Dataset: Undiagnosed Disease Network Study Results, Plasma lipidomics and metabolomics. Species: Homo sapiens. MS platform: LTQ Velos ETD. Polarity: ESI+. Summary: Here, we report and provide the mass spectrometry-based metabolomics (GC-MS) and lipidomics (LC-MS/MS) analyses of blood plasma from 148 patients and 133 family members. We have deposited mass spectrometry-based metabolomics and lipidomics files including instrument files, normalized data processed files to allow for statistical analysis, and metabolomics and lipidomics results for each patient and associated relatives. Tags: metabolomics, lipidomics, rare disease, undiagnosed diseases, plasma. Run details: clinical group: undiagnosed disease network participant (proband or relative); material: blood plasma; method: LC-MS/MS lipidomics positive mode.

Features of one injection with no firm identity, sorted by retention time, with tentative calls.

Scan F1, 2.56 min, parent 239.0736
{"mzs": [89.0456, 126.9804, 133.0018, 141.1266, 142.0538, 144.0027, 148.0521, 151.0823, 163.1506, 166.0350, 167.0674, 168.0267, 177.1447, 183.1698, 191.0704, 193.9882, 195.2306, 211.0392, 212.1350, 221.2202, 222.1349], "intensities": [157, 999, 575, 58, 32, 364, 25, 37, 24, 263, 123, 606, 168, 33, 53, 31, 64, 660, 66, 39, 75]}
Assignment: Composition C10H9F2N4O+; not identified further. This scan alone may not settle the call. Some main peaks are unassigned, so the spectrum may be mixed.

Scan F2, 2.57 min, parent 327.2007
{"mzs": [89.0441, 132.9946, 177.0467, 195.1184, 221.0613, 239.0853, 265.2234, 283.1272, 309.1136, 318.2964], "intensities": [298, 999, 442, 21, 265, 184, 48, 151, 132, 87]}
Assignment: Composition C14H31O8+; not identified further. This scan alone may not settle the call. Some main peaks are unassigned, so the spectrum may be mixed.

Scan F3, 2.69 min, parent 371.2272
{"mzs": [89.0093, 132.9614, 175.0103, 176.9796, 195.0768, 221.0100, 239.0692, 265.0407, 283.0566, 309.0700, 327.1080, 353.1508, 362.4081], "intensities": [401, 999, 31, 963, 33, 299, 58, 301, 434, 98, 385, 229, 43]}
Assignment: Composition C16H35O9+; not identified further. This scan alone may not settle the call. Some main peaks are unassigned, so the spectrum may be mixed.

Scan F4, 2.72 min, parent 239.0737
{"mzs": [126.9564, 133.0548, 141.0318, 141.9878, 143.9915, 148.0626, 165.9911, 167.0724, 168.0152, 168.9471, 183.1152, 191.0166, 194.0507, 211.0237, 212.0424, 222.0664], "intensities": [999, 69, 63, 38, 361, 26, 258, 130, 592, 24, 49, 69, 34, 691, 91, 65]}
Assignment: Composition C10H9F2N4O+; not identified further. This scan alone may not settle the call. Some main peaks are unassigned, so the spectrum may be mixed.

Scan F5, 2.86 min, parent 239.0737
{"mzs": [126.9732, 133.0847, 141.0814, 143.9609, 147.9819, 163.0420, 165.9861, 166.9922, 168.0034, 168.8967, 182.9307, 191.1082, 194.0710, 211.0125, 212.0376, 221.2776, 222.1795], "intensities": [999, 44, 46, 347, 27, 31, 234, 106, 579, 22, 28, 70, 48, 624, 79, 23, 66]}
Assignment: Composition C10H9F2N4O+; not identified further. This scan alone may not settle the call. Some main peaks are unassigned, so the spectrum may be mixed.

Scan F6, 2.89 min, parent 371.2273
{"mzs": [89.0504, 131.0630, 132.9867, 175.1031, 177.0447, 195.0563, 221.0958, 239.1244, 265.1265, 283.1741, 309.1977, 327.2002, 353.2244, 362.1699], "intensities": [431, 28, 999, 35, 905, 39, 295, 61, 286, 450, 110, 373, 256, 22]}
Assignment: Composition C16H35O9+; not identified further. This scan alone may not settle the call. Some main peaks are unassigned, so the spectrum may be mixed.

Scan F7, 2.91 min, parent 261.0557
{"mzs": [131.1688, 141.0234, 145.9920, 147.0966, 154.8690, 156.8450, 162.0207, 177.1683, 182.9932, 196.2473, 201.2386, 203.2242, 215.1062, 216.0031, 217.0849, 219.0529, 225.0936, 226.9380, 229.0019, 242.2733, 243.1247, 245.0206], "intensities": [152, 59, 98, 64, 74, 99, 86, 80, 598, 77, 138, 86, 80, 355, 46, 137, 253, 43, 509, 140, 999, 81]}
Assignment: Best ion formula, uncertain: C10H8F2N4NaO+. Another ion of the same compound would help confirm this. Some main peaks are unassigned, so the spectrum may be mixed.

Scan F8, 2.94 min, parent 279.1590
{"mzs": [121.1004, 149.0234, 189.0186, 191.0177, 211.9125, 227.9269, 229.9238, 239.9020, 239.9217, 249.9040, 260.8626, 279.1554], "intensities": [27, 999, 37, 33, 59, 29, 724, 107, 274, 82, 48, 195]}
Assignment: [M+H]+ of C16H22O4; a weak lead is Dibutyl phthalate, CCCCOC(=O)c1ccccc1C(=O)OCCCC or something close to it.

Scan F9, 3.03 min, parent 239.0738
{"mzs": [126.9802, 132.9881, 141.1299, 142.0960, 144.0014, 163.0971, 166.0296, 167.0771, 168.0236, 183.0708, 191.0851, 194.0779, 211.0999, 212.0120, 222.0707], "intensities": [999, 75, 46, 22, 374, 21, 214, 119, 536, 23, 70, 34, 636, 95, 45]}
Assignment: Best ion formula, uncertain: C10H9F2N4O+. This scan alone may not settle the call. Some main peaks are unassigned, so the spectrum may be mixed.

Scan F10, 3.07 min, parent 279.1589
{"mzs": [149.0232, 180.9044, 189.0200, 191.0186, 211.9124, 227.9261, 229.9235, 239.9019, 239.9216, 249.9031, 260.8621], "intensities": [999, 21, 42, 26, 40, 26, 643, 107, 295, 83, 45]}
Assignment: [M+H]+ of C16H22O4; a weak lead is Dibutyl phthalate, CCCCOC(=O)c1ccccc1C(=O)OCCCC or something close to it.

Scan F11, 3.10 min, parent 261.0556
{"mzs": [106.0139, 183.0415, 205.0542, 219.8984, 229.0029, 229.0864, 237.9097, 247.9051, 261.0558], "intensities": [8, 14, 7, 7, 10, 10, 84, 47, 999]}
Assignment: Composition C10H8F2N4NaO+; not identified further. Another ion of the same compound would help confirm this.

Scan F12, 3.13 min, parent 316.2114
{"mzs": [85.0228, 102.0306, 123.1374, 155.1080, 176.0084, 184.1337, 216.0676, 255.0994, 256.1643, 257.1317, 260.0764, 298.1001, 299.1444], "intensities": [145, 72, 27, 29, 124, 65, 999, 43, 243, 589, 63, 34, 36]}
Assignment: Best ion formula, uncertain: C16H30NO5+. This scan alone may not settle the call. Some main peaks are unassigned, so the spectrum may be mixed.

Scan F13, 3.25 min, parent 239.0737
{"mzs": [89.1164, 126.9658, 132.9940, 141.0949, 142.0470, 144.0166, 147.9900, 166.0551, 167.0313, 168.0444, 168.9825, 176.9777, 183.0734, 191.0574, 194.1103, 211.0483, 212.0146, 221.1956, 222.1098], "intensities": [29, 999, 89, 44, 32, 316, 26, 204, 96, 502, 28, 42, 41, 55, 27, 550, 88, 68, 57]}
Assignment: Composition C10H9F2N4O+; not identified further. This scan alone may not settle the call. Some main peaks are unassigned, so the spectrum may be mixed.

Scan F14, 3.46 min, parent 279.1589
{"mzs": [123.1175, 137.0960, 149.0233, 189.0179, 201.0468, 211.9137, 229.9237, 239.9017, 239.9216, 249.9031, 256.9776, 260.8603, 261.2234], "intensities": [20, 25, 999, 30, 33, 55, 456, 82, 217, 57, 23, 41, 22], "annotation": ["", "", "C8H5O3+", "", "", "", "", "", "", "", "", "", ""]}
Assignment: [M+H]+ of C16H22O4; a weak lead is Dibutyl phthalate, CCCCOC(=O)c1ccccc1C(=O)OCCCC or something close to it.
Possible structures for C16H22O4 [M+H]+ (probability): Dibutyl phthalate, CCCCOC(=O)c1ccccc1C(=O)OCCCC 0.62; other 0.38

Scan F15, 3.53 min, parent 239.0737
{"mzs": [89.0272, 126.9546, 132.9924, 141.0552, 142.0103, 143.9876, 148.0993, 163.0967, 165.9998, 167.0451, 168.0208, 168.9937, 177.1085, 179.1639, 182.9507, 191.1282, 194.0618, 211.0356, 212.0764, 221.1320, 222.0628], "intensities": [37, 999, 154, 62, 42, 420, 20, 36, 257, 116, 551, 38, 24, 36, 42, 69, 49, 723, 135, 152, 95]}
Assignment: Composition C10H9F2N4O+; not identified further. This scan alone may not settle the call. Some main peaks are unassigned, so the spectrum may be mixed.

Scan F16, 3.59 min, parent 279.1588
{"mzs": [109.1012, 149.0233, 180.9037, 201.0471, 211.9126, 229.9237, 239.9020, 239.9218, 249.9042, 260.8616, 279.1562], "intensities": [25, 999, 22, 28, 35, 424, 68, 165, 55, 30, 55], "annotation": ["", "C8H5O3+", "", "", "", "", "", "", "", "", "C16H23O4+ (precursor)"]}
Assignment: [M+H]+ of C16H22O4; a weak lead is Dibutyl phthalate, CCCCOC(=O)c1ccccc1C(=O)OCCCC or something close to it.
Possible structures for C16H22O4 [M+H]+ (probability): Dibutyl phthalate, CCCCOC(=O)c1ccccc1C(=O)OCCCC 0.62; other 0.38

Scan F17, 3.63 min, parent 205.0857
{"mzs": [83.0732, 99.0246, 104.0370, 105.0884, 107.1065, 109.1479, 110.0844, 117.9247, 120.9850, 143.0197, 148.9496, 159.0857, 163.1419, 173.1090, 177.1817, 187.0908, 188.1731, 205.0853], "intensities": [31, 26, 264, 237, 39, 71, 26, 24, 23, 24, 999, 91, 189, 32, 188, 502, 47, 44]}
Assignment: Best ion formula, uncertain: C12H13O3+. This scan alone may not settle the call. Some main peaks are unassigned, so the spectrum may be mixed.

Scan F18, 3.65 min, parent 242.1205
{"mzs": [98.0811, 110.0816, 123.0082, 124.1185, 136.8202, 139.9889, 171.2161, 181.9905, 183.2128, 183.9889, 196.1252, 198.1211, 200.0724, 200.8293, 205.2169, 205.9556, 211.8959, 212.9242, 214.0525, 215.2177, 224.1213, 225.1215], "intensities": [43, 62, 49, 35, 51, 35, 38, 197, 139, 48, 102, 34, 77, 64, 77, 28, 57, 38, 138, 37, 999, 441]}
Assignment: Best ion formula, uncertain: C12H20NO2S+. This scan alone may not settle the call. Some main peaks are unassigned, so the spectrum may be mixed.

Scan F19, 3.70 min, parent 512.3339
{"mzs": [104.1068, 184.0732, 258.1102, 311.2578, 494.3238, 512.3343], "intensities": [394, 999, 20, 23, 105, 381], "annotation": ["C5H14NO+", "C5H15NO4P+", "", "", "C24H49NO7P+ (H2O lost)", "C24H51NO8P+ (precursor)"]}
Assignment: A weak lead: LPC 16:0;O, C24H50NO8P, [M+H]+.

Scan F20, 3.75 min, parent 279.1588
{"mzs": [95.0852, 109.1007, 149.0233, 211.9123, 229.9238, 239.9020, 239.9218, 249.9028, 256.9764, 260.8621, 279.1573], "intensities": [25, 26, 999, 45, 370, 69, 163, 22, 29, 51, 43], "annotation": ["", "", "C8H5O3+", "", "", "", "", "", "", "", "C16H23O4+ (precursor)"]}
Assignment: [M+H]+ of C16H22O4; a weak lead is Dibutyl phthalate, CCCCOC(=O)c1ccccc1C(=O)OCCCC or something close to it.
Possible structures for C16H22O4 [M+H]+ (probability): Dibutyl phthalate, CCCCOC(=O)c1ccccc1C(=O)OCCCC 0.61; other 0.39

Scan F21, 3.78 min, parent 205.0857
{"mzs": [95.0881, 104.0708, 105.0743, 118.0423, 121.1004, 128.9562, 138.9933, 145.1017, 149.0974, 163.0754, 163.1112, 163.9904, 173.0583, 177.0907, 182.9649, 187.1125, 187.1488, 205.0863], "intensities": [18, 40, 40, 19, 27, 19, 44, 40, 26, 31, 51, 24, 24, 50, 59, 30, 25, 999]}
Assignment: Best ion formula, uncertain: C12H13O3+. This scan alone may not settle the call.

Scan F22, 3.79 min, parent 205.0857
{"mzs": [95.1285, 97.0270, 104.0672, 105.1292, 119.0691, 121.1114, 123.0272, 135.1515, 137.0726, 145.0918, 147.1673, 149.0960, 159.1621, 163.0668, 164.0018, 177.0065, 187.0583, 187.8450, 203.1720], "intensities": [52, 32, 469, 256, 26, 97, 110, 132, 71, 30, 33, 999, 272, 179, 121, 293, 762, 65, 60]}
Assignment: Best ion formula, uncertain: C12H13O3+. Some main peaks are unassigned, so the spectrum may be mixed.
